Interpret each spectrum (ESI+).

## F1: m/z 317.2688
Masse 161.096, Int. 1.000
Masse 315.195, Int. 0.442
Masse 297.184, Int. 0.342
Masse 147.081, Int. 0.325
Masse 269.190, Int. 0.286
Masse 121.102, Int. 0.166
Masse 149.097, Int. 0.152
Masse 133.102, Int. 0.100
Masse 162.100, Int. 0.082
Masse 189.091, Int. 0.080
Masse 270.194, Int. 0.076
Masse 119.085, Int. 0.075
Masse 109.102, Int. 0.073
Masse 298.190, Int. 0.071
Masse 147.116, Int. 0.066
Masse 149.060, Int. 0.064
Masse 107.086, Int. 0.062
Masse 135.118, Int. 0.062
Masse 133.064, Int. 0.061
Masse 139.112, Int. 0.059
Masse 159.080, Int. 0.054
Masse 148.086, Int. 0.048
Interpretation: Ion formula probably C18H37O4+. RT = 6.4 min

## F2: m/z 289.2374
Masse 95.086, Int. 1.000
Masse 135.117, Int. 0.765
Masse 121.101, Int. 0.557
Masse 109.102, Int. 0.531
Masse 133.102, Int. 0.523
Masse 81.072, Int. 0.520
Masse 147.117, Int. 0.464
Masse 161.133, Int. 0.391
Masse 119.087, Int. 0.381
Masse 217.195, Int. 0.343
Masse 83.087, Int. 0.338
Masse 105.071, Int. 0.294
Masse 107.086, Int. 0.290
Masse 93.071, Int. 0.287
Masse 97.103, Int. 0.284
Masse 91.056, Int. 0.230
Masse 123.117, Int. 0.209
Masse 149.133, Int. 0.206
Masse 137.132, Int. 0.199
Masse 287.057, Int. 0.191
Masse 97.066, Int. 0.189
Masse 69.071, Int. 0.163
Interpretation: Unknown. RT = 5.3 min

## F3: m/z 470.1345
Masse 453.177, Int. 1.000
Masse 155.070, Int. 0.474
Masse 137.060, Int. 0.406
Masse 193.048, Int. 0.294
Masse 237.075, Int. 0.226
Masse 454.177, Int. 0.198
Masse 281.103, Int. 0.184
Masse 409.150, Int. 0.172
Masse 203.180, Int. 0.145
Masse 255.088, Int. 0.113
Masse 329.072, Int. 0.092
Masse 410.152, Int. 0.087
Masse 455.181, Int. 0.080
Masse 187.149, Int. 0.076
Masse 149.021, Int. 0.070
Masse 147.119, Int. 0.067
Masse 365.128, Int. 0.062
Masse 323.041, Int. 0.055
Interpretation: Fragments with one fitting formula: 155.070 C8H11O3+. RT = 5.5 min

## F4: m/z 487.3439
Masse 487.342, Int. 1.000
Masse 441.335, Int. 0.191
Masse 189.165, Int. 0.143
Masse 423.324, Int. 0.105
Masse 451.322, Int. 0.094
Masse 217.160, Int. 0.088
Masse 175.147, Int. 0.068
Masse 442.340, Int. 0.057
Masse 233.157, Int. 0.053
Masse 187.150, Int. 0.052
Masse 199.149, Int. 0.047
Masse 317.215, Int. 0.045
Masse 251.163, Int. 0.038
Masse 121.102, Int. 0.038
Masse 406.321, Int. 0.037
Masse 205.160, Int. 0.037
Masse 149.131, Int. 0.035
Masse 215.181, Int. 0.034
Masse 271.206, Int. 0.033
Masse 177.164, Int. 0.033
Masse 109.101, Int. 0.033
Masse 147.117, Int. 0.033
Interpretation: Neutral losses: 2 H2O to 451.322. Fragments with one fitting formula: 147.117 C11H15+, 109.101 C8H13+. RT = 6.3 min

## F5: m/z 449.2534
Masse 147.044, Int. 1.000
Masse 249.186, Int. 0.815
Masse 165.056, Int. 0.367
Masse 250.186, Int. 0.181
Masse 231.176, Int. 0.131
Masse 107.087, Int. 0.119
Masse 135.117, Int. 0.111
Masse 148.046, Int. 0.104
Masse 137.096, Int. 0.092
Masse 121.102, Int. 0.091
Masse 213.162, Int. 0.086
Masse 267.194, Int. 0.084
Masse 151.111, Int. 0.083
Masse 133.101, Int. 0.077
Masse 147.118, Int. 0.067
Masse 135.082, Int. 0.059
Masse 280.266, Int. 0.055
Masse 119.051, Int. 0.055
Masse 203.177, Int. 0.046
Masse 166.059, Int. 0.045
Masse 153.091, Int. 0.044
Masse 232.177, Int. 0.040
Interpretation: Fragments with one fitting formula: 151.111 C10H15O+, 137.096 C9H13O+, 135.117 C10H15+, 133.101 C10H13+. RT = 6.3 min

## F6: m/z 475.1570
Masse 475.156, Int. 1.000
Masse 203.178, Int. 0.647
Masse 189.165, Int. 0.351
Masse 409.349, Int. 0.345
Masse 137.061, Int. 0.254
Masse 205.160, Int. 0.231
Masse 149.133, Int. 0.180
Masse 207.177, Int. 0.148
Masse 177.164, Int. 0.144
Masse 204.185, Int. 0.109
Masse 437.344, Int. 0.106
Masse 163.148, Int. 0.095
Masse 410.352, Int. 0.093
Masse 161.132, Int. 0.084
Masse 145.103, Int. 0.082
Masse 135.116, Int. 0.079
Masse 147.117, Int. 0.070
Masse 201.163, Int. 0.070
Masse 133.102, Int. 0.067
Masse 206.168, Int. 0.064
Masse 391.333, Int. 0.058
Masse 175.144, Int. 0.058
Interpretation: Ion formula probably C22H28NaO10+. RT = 5.5 min

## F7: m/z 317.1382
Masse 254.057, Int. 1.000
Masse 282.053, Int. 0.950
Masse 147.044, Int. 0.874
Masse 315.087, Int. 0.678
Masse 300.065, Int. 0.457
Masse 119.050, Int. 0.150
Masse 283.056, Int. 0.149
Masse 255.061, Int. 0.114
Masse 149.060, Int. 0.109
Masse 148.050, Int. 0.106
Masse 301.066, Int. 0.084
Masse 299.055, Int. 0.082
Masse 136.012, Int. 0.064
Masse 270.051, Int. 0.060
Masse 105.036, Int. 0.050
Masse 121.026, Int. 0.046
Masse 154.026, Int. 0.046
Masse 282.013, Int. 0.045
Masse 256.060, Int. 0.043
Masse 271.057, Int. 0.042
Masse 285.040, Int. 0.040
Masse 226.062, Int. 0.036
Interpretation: Ion formula probably C18H21O5+. Much of the strong signal is not assigned to this ion. RT = 5.4 min

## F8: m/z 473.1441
Masse 149.025, Int. 1.000
Masse 429.119, Int. 0.937 "C22H21O9+ (C2H4O lost)"
Masse 473.143, Int. 0.856 "C24H25O10+ precursor"
Masse 385.092, Int. 0.838 "C20H17O8+ (C4H8O2 lost)"
Masse 193.050, Int. 0.838 "C10H9O4+"
Masse 341.064, Int. 0.802
Masse 359.077, Int. 0.391 "C18H15O8+ (C6H10O2 lost)"
Masse 430.122, Int. 0.244
Masse 137.061, Int. 0.197
Masse 386.096, Int. 0.191
Masse 175.039, Int. 0.136 "C10H7O3+"
Masse 342.072, Int. 0.129
Masse 329.064, Int. 0.114
Masse 150.026, Int. 0.099
Masse 219.066, Int. 0.093
Masse 194.052, Int. 0.086
Masse 431.127, Int. 0.085
Masse 360.083, Int. 0.078
Masse 133.027, Int. 0.067
Masse 219.015, Int. 0.066
Masse 429.023, Int. 0.066
Masse 189.166, Int. 0.056
Interpretation: Ion C24H25O10+, likely [M+H]+ of C24H24O10; structure open. RT = 5.6 min.
Possible structures for C24H24O10 [M+H]+ (probability): 49% O=C1OCCOCCOC(=O)c2ccc(cc2)C(=O)OCCOCCOC(=O)c2ccc1cc2 | 10% O=C1OCCOCCOC(=O)c2cccc(c2)C(=O)OCCOCCOC(=O)c2cccc1c2 | 5% O=C1OCCOCCOC(=O)c2ccccc2C(=O)OCCOCCOC(=O)c2ccccc21 | 36% none of these

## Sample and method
Source given for the study: food metagenome
Acquired on: maXis
Preparation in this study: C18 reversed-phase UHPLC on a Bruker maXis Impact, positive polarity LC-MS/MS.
Setting: food
Method: maXis Impact C18 RP-UHPLC positive mode
Material: olive
Data set: GFOP CMI workshop test data
Keywords: CMI workshop
